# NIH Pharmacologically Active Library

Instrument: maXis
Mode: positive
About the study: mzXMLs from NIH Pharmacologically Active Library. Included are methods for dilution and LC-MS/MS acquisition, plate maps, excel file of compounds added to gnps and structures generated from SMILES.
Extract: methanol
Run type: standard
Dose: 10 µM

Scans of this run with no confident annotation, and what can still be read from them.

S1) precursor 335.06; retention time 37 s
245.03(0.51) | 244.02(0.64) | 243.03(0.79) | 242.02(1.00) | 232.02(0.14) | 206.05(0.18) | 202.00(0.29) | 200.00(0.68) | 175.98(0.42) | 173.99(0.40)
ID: Tentatively Chloroethylclonidine, CN(CCCl)Cc1cc(Cl)c(NC2=NCCN2)c(Cl)c1 (C13H17Cl3N4, [M+H]+). Likely class: Benzene and substituted derivatives.
Possible structures for C13H17Cl3N4 [M+H]+ (probability): Chloroethylclonidine, CN(CCCl)Cc1cc(Cl)c(NC2=NCCN2)c(Cl)c1 0.51; not listed 0.49

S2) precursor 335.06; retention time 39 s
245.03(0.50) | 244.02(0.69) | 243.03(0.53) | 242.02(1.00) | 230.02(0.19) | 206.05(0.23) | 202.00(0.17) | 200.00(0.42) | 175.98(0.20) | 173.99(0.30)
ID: Tentatively Chloroethylclonidine, CN(CCCl)Cc1cc(Cl)c(NC2=NCCN2)c(Cl)c1 (C13H17Cl3N4, [M+H]+). Likely class: Benzene and substituted derivatives.
Possible structures for C13H17Cl3N4 [M+H]+ (probability): Chloroethylclonidine, CN(CCCl)Cc1cc(Cl)c(NC2=NCCN2)c(Cl)c1 0.52; not listed 0.48

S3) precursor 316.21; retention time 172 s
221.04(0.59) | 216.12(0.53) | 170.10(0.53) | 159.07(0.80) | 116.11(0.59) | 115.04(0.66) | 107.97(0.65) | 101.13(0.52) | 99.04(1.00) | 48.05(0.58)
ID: Ion formula probably C16H30NO5+. This scan alone may not settle the call.

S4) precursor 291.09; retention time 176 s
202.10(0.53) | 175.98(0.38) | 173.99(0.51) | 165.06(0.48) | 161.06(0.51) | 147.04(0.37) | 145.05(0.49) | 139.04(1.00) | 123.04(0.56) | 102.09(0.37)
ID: Ion formula probably C15H15O6+.

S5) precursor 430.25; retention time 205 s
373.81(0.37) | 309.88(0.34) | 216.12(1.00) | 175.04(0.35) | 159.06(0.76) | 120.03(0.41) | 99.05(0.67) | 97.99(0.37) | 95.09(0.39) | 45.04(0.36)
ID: Composition C21H36NO8+; not identified further. This scan alone may not settle the call.

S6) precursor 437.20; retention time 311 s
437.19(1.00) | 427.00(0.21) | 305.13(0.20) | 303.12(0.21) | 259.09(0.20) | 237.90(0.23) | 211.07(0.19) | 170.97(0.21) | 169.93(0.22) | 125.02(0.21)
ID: Ion formula probably C24H30NaO6+. Another ion of the same compound would help confirm this.

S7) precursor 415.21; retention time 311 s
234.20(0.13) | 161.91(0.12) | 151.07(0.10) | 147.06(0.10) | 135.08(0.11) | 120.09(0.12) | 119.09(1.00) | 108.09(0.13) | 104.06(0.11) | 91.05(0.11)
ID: Ion formula probably C24H31O6+.

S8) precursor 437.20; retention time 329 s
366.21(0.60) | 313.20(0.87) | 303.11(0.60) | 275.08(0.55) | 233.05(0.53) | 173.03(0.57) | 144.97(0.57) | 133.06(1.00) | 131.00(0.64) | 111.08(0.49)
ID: Ion formula probably C24H30NaO6+. Another ion of the same compound would help confirm this.

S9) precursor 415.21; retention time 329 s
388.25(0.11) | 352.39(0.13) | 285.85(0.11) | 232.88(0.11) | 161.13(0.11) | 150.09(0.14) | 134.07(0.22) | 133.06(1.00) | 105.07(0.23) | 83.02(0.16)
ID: Ion C22H32NaO6+, likely [M+Na]+ of C22H32O6; structure open. This scan alone may not settle the call.
Possible structures for C22H32O6 [M+Na]+ (probability): CC(=O)OCC(=CC(=O)O)CCC1C(C=O)=CC(O)C2C(C)(C)CCCC12C 0.24; not listed 0.76

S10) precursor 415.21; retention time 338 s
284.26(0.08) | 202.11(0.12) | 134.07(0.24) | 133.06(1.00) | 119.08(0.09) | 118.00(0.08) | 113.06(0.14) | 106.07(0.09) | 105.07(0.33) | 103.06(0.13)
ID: Ion formula probably C24H31O6+. This scan alone may not settle the call.

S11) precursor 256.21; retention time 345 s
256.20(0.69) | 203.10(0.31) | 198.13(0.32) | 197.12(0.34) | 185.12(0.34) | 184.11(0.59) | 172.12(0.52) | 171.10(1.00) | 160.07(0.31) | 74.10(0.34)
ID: Ion formula probably C18H26N+.

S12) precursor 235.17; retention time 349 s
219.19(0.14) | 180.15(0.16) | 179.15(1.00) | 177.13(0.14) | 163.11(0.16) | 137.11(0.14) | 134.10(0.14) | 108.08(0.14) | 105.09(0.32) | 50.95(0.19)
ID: Ion formula probably C15H23O2+. This scan alone may not settle the call.

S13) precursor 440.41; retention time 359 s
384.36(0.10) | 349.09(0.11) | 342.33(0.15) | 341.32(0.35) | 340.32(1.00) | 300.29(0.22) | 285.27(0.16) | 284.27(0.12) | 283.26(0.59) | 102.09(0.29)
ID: Ion C27H54NO3+, likely [M+H]+ of C27H53NO3; structure open. Likely class: Fatty Acyls.
Possible structures for C27H53NO3 [M+H]+ (probability): CCCCCCCCCCCCCCCC(=O)OCCN1C(C)(C)CC(O)CC1(C)C (in silico) 0.21; not listed 0.79

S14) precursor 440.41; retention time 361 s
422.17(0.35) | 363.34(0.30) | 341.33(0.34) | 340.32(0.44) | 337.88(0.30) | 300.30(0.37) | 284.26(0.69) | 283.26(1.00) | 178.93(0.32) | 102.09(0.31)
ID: Composition C27H54NO3+; not identified further. This scan alone may not settle the call.

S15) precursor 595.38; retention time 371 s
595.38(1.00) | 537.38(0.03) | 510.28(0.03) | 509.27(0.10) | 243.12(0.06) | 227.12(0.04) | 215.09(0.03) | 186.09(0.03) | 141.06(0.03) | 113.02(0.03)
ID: Ion formula probably C33H55O9+. This scan alone may not settle the call.

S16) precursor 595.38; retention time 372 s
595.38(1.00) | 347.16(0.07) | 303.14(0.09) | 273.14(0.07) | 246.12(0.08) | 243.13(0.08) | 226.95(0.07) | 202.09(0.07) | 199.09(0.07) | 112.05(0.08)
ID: Ion formula probably C33H55O9+. This scan alone may not settle the call.

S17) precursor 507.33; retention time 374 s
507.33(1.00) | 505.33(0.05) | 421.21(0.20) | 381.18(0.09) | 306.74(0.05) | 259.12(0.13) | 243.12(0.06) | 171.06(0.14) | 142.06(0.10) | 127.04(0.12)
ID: Ion formula probably C29H47O7+. This scan alone may not settle the call.

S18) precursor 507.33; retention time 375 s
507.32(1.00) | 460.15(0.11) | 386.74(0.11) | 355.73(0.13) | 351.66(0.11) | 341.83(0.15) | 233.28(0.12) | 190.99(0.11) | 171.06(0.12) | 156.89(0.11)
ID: Ion formula probably C29H47O7+. This scan alone may not settle the call.

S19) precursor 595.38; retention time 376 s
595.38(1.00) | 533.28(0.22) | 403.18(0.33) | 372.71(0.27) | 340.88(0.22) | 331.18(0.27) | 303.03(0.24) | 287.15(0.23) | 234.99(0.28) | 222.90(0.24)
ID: Ion formula probably C33H55O9+. This scan alone may not settle the call.

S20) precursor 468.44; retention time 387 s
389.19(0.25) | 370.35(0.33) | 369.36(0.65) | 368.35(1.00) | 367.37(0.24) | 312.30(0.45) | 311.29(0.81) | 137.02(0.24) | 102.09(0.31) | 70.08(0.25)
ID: Ion formula probably C29H58NO3+.

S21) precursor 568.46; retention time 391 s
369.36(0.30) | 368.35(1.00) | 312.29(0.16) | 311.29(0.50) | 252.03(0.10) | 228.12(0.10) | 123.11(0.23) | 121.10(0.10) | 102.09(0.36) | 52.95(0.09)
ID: Ion C33H62NO6+, likely [M+H]+ of C33H61NO6; structure open. This scan alone may not settle the call.
Possible structures for C33H61NO6 [M+H]+ (probability): CCCCCCCCCCCCCCCCCC(=O)OCCN1C(C)(C)CC(OC(=O)CCC(=O)O)CC1(C)C (in silico) 0.16; not listed 0.84

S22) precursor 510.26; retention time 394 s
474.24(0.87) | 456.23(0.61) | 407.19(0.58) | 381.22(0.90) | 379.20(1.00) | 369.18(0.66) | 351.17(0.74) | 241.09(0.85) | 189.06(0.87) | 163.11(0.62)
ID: Ion formula probably C28H36N3O6+.
Possible structures for C28H35N3O6 [M+H]+ (probability): CC1CCC2(OC1Cc1nc3c(C(=O)O)c(N)ccc3o1)OC(C(C)C(=O)c1ccc[nH]1)C(C)CC2C 0.21; not listed 0.79

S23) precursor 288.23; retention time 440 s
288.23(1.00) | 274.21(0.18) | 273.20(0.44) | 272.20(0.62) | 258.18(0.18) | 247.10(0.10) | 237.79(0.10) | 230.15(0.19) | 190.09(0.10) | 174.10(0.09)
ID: Ion formula probably C19H30NO+.

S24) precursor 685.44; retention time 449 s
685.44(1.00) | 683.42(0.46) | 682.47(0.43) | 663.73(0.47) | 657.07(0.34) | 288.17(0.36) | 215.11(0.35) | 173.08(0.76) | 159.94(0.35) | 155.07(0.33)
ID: Composition C42H63NaO4P+; not identified further. Another ion of the same compound would help confirm this.

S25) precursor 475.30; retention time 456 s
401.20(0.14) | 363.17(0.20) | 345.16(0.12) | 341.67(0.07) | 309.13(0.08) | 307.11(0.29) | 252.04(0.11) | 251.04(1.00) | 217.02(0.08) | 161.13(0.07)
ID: Ion formula probably C28H44O4P+.
Possible structures for C28H43O4P [M+H]+ (probability): CC(C)(C)CC(C)(C)c1ccc(OP(=O)(O)Oc2ccc(C(C)(C)CC(C)(C)C)cc2)cc1 0.21; bis(4-tert-butylphenyl) 2-ethylhexyl phosphate, CCCCC(CC)COP(=O)(Oc1ccc(C(C)(C)C)cc1)Oc1ccc(C(C)(C)C)cc1 0.04; 2-hexyldecyl diphenyl phosphate, CCCCCCCCC(CCCCCC)COP(=O)(Oc1ccccc1)Oc1ccccc1 0.03; not listed 0.72

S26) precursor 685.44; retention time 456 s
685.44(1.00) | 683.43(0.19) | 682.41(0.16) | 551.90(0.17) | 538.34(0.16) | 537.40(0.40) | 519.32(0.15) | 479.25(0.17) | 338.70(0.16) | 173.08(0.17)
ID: Composition C42H63NaO4P+; not identified further. Another ion of the same compound would help confirm this.

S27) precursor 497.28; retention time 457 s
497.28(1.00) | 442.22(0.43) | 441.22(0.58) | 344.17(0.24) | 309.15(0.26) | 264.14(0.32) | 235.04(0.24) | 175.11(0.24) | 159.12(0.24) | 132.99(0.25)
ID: Composition C28H43NaO4P+; not identified further. Another ion of the same compound would help confirm this.

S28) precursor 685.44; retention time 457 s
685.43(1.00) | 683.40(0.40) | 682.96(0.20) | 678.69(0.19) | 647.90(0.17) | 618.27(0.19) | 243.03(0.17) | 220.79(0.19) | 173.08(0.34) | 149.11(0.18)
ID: Composition C42H63NaO4P+; not identified further. Another ion of the same compound would help confirm this.

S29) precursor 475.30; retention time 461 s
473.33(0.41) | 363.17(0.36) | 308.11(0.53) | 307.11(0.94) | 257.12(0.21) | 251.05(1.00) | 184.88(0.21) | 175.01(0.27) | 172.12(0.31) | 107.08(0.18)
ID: Ion formula probably C28H44O4P+.

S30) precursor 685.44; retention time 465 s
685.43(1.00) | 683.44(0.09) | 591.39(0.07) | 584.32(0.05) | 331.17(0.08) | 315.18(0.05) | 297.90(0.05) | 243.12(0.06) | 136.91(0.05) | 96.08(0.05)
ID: Composition C42H63NaO4P+; not identified further. Another ion of the same compound would help confirm this.

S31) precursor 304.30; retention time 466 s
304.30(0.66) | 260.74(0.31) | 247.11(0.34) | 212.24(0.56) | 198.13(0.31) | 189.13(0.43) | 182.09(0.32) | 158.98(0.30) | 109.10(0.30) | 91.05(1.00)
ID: Tentatively Benzododecinium, CCCCCCCCCCCC[N+](C)(C)Cc1ccccc1 or a related isomer (C21H38N, [M]+).

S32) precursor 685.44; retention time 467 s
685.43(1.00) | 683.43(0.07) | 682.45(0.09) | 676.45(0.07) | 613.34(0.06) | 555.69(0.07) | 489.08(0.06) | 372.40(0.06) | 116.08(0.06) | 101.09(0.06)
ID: Ion formula probably C42H63NaO4P+. Another ion of the same compound would help confirm this.

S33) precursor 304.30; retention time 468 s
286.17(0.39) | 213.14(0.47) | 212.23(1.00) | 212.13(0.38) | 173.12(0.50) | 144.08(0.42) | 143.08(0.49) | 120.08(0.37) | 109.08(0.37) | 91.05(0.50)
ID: Tentatively Benzododecinium, CCCCCCCCCCCC[N+](C)(C)Cc1ccccc1 or a related isomer (C21H38N, [M]+).

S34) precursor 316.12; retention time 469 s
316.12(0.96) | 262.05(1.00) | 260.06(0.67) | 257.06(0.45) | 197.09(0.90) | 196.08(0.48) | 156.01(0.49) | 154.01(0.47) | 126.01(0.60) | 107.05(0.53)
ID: Ion formula probably C17H19ClN3O+.
